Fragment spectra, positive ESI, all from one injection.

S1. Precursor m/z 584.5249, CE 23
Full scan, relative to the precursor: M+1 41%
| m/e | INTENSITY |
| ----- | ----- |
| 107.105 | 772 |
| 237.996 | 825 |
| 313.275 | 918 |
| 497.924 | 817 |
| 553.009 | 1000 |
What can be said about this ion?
Best ion formula, uncertain: C35H70NO5+. Some main peaks are unassigned, so the spectrum may be mixed. Retention 487 s.

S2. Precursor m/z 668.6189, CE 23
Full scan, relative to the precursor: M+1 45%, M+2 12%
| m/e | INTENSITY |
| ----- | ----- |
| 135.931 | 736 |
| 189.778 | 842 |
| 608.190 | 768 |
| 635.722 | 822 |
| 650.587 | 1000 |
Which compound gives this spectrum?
Best ion formula, uncertain: C41H82NO5+. Some main peaks are unassigned, so the spectrum may be mixed. Retention 487 s.

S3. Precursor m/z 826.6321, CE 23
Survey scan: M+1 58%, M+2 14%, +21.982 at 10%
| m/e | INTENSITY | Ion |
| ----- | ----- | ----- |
| 184.073 | 1000 | C5H15NO4P+ |
| 185.077 | 23 |  |
| 826.634 | 188 | C47H89NO8P+ precursor |
Best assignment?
C47H89NO8P+; most likely C47H88NO8P as [M+H]+. No structure assigned. Class: Glycerophospholipids. Confidence 0.82. Retention 488 s.

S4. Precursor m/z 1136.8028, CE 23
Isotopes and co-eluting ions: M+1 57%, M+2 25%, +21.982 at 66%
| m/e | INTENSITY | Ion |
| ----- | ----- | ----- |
| 264.268 | 373 | C18H34N+ |
| 282.279 | 35 |  |
| 602.623 | 38 |  |
| 614.623 | 240 |  |
| 616.638 | 28 |  |
| 632.633 | 1000 | C42H82NO2+ |
| 633.636 | 65 |  |
| 794.685 | 81 | C48H92NO7+ |
| 956.739 | 123 | C54H102NO12+ |
| 1118.792 | 206 | C60H112NO17+ |
Best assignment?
C60H114NO18+; most likely C60H113NO18 as [M+H]+. No structure assigned. Class: Sphingolipids. Confidence 0.97. Retention 488 s.
Chance of each structure for C60H113NO18 [M+H]+: CCCCCCCCCCCCCC=CC(O)C(COC1OC(CO)C(OC2OC(CO)C(OC3OC(CO)C(O)C(O)C3O)C(O)C2O)C(O)C1O)NC(=O)CCCCCCCCCCCCCCCCCCCCCCC: 0.22; CCCCCCCCCCCCCC=CC(O)C(COC1OC(CO)C(O)C(OC2OC(CO)C(O)C(O)C2O)C1OC1OC(CO)C(O)C(O)C1O)NC(=O)CCCCCCCCCCCCCCCCCCCCCCC: 0.11; CCCCCCCCCCCCCC=CC(O)C(COC1OC(COC2OC(CO)C(OC3OC(CO)C(O)C(O)C3O)C(O)C2O)C(O)C(O)C1O)NC(=O)CCCCCCCCCCCCCCCCCCCCCCC: 0.09; iGb3Cer d18:1/24:0, CCCCCCCCCCCCCC=CC(O)C(COC1OC(CO)C(OC2OC(CO)C(O)C(OC3OC(CO)C(O)C(O)C3O)C2O)C(O)C1O)NC(=O)CCCCCCCCCCCCCCCCCCCCCCC: 0.08; not listed: 0.50

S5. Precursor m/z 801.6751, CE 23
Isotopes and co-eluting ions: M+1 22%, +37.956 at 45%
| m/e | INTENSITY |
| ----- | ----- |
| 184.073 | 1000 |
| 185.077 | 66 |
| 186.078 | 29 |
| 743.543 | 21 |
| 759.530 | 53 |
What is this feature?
Likely the lipid SM 41:2;O2 (C46H91N2O6P, [M+H]+). What was isolated is the M+2 isotope of that ion. Confidence 0.86. Retention 489 s.

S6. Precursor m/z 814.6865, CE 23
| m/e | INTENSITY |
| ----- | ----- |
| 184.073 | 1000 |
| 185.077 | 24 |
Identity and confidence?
Likely the lipid SM 42:2;O2 (C47H93N2O6P, [M+H]+). What was isolated is the M+1 isotope of that ion. Confidence 0.83. The spectrum may be mixed. Retention 489 s.

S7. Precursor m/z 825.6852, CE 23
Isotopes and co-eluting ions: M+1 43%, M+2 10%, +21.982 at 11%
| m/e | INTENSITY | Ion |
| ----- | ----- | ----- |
| 184.073 | 1000 | C5H15NO4P+ |
| 766.542 | 27 |  |
| 807.656 | 30 |  |
Annotation?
Best ion formula, uncertain: C48H94N2O6P+. Confidence 0.66. Retention 490 s.

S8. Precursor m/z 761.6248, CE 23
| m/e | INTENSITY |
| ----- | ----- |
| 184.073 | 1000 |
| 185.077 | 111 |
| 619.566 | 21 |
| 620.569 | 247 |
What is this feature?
Likely the lipid PC O-35:1 (C43H86NO7P, [M+H]+). What was isolated is the M+1 isotope of that ion. Confidence 0.82. The spectrum may be mixed. Retention 490 s.

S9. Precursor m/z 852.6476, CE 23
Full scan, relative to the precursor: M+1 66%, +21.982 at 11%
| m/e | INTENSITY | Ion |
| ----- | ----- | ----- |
| 184.073 | 1000 | C5H15NO4P+ |
| 784.587 | 26 |  |
| 852.652 | 221 | C49H91NO8P+ precursor |
Annotation?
Best ion formula, uncertain: C49H91NO8P+. Retention 490 s.

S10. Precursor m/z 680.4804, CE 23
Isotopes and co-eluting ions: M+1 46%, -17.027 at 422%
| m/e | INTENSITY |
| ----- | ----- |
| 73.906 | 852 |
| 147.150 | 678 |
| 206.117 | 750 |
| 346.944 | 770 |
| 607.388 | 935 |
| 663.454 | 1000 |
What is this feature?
Tentatively Tris(2,4-di-tert-butylphenyl)phosphate, CC(C)(C)c1ccc(OP(=O)(Oc2ccc(C(C)(C)C)cc2C(C)(C)C)Oc2ccc(C(C)(C)C)cc2C(C)(C)C)c(C(C)(C)C)c1 (C42H63O4P, [M+NH4]+). Retention 491 s.

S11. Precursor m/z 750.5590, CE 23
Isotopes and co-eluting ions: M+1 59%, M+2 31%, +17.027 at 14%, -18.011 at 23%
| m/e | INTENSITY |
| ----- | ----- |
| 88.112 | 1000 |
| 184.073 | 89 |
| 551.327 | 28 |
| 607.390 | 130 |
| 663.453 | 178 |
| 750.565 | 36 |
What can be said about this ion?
Formula candidates: C47H77NO4P+ (95% of fragment height). Retention 491 s.

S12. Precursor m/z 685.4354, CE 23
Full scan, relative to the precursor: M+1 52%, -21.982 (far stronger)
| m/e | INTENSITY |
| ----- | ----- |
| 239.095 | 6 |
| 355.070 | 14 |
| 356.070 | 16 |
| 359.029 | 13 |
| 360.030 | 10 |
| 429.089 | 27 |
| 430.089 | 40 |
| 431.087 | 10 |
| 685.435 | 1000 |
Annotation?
Ion formula C42H63NaO4P+; adduct and structure open. This ion alone may not settle the call. Retention 491 s.

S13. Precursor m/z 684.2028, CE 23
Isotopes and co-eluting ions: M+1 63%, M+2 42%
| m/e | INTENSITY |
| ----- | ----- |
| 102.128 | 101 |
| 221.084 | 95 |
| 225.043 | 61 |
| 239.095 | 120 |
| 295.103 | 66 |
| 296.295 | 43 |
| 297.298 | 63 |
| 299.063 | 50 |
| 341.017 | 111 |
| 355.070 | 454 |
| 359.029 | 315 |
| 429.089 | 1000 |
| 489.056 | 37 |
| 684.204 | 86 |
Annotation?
Reads as siloxane background ion. Confidence 0.95. Retention 491 s.

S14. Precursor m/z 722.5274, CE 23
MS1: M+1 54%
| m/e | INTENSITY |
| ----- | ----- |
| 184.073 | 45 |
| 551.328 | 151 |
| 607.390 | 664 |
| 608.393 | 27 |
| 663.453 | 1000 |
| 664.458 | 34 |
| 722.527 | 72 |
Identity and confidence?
Formula candidates: C45H73NO4P+ (87% of fragment height). Mass differences fit C3H9N to 663.453. Retention 492 s.

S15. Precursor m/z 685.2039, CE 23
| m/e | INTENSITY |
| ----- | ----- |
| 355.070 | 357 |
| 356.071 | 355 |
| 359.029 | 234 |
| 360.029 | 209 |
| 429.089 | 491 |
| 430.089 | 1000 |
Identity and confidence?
Reads as siloxane background ion. Confidence 0.95. The spectrum may be mixed. Retention 492 s.

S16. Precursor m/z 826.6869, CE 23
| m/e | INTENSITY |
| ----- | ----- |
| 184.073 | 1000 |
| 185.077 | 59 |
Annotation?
Likely the lipid SM 43:3;O2 (C48H93N2O6P, [M+H]+). What was isolated is the M+1 isotope of that ion. Confidence 0.85. The spectrum may be mixed. Retention 492 s.

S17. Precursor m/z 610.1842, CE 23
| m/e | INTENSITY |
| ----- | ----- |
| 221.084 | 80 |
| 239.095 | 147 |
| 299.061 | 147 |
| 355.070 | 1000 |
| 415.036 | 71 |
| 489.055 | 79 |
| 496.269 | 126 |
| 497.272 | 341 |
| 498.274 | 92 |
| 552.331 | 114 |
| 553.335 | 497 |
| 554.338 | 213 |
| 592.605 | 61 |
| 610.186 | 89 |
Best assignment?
Reads as siloxane background ion. A better scan would help confirm this. Confidence 0.93. The spectrum may be mixed. Retention 492 s.

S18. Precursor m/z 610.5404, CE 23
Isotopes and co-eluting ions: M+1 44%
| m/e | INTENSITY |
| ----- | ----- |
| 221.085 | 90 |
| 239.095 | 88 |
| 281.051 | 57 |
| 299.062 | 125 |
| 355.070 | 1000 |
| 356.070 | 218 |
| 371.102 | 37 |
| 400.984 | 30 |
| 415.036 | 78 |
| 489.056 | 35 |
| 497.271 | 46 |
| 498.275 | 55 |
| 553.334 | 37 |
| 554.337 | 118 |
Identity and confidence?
Reads as siloxane background ion. Confidence 0.95. Retention 494 s.

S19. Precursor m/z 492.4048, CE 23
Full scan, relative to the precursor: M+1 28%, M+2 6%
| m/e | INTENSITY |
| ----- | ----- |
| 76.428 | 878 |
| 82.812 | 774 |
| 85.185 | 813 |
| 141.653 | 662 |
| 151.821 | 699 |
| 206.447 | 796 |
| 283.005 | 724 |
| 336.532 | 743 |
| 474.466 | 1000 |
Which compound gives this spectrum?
Best ion formula, uncertain: C30H54NO4+. A better scan would help confirm this. Some main peaks are unassigned, so the spectrum may be mixed. Retention 495 s.

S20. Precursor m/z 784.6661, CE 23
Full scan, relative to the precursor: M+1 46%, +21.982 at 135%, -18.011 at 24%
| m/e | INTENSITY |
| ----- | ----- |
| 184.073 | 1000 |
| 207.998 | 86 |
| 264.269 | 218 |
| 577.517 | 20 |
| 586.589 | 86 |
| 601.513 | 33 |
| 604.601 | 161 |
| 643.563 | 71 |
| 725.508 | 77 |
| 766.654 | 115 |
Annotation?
Mass differences fit H2O to 766.654, C6H12O6 to 604.601. Retention 495 s.

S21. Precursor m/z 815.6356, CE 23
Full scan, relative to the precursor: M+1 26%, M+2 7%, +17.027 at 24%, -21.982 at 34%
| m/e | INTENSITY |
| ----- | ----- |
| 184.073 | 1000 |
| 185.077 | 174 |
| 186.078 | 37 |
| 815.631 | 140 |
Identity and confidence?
[M+H]+ of PC 38:2, C46H88NO8P. What was isolated is the M+1 isotope of that ion. Confidence 0.93. Retention 495 s.

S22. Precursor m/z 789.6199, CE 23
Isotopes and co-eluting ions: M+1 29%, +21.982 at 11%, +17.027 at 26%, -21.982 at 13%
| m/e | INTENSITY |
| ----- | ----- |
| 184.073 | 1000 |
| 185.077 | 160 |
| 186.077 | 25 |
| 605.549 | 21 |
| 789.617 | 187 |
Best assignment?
Likely the lipid PC 36:1 (C44H86NO8P, [M+H]+). What was isolated is the M+1 isotope of that ion. Confidence 0.88. Retention 495 s.

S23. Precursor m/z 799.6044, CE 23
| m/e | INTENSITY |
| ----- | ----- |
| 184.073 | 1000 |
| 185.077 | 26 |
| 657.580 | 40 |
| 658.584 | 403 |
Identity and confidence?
Ion formula C45H85NO8P+; adduct and structure open. Class: Glycerophospholipids. What was isolated is the M+1 isotope of that ion. Confidence 0.94. The spectrum may be mixed. Retention 497 s.

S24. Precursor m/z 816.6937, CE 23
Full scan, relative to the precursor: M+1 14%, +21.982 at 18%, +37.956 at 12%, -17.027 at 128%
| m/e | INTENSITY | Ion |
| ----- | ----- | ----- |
| 184.073 | 1000 | C5H15NO4P+ |
| 185.077 | 310 |  |
| 186.078 | 161 |  |
| 631.564 | 45 |  |
Best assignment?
Best ion formula, uncertain: C46H95N3O6P+. This ion alone may not settle the call. Confidence 0.79. Retention 497 s.

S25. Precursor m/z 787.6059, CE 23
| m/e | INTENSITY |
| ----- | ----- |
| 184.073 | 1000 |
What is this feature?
Ion formula C44H85NO8P+; adduct and structure open. Class: Glycerophospholipids. What was isolated is the M+1 isotope of that ion. Confidence 0.95. The spectrum may be mixed. Retention 497 s.

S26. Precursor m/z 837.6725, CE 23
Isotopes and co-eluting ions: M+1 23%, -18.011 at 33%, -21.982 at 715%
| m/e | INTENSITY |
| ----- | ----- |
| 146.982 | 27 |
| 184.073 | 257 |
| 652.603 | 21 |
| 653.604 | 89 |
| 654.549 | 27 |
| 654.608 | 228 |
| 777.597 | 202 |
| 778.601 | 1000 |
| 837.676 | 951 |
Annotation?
Best ion formula, uncertain: C47H93N2NaO6P+. What was isolated is the M+2 isotope of that ion. Retention 498 s.

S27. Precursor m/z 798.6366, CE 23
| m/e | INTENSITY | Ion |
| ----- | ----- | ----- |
| 184.073 | 848 | C5H15NO4P+ |
| 207.998 | 33 |  |
| 657.581 | 1000 | C43H77O4+ |
| 658.585 | 85 |  |
| 798.635 | 132 | C46H89NO7P+ precursor |
Best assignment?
Best ion formula, uncertain: C46H89NO7P+. Confidence 0.70. The spectrum may be mixed. Retention 498 s.

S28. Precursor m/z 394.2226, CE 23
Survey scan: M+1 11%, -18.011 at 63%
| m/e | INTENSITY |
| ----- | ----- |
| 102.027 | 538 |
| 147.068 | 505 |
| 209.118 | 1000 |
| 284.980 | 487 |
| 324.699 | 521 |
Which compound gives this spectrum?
Best ion formula, uncertain: C21H32NO6+. A better scan would help confirm this. Retention 498 s.

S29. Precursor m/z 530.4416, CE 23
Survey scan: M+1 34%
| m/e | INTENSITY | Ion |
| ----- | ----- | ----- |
| 91.963 | 338 |  |
| 185.225 | 275 |  |
| 266.175 | 1000 | C15H24NO3+ |
| 294.804 | 372 |  |
| 369.300 | 676 | C22H41O4+ |
| 452.179 | 347 |  |
What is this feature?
Best ion formula, uncertain: C30H60NO6+. Confidence 0.83. Retention 498 s.

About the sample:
Sample origin: Homo sapiens
Instrument: Thermo Orbitrap Exploris 240
Material: cultured fibroblast cells
Strain: HFF-hTERT fibroblasts
Time: 48 hours post infection
Treatment: mock infection
This injection: infection status: Uninfected; sample source: Primary human fibroblast cells (HFF)
Title: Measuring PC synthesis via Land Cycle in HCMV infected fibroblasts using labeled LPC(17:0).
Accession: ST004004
